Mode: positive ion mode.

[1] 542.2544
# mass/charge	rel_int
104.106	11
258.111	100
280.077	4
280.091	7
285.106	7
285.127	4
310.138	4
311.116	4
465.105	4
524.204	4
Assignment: Small ions: 104.106 C5H14NO+. Formula candidates: C21H40N3O13+ (81% of fragment height). Elutes at 6.3 min.

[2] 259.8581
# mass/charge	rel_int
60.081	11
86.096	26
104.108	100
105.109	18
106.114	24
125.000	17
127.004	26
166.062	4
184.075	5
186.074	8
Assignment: Unknown. The spectrum may be mixed. Elutes at 6.2 min.

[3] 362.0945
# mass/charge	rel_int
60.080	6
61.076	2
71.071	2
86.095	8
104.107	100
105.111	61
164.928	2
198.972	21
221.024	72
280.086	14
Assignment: Small ions: 104.107 C5H14NO+, 86.095 C5H12N+, 60.080 C3H10N+. The spectrum may be mixed. Elutes at 6.2 min.

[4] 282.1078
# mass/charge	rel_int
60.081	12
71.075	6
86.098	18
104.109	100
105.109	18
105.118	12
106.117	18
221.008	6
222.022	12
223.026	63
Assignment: Small ions: 86.098 C5H12N+, 60.081 C3H10N+. Elutes at 6.2 min.

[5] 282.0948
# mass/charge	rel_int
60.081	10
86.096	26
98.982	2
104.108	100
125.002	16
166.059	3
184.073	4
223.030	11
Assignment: Small ions: 104.108 C5H14NO+, 86.096 C5H12N+, 60.081 C3H10N+. Elutes at 6.2 min.

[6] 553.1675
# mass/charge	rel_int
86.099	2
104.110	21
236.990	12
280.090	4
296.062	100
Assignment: Ion formula C16H40KN2O12P2+; adduct and structure open. This ion alone may not settle the call. Elutes at 6.2 min.

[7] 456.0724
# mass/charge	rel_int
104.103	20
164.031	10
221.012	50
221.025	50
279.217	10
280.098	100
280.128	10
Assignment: Formula candidates: C20H19NNaO8S+ (80% of fragment height). Elutes at 6.3 min.

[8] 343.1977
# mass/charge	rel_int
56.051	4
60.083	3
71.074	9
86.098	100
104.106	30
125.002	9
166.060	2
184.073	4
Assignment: Small ions: 104.106 C5H14NO+, 86.098 C5H12N+. Elutes at 6.2 min.

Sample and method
Organism or sample type: Homo sapiens
Instrument: ABI Sciex 6600 TripleTOF
Material: Cultured cells
Strain: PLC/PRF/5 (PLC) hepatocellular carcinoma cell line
Genotype: circLARP2 knockout
Sample: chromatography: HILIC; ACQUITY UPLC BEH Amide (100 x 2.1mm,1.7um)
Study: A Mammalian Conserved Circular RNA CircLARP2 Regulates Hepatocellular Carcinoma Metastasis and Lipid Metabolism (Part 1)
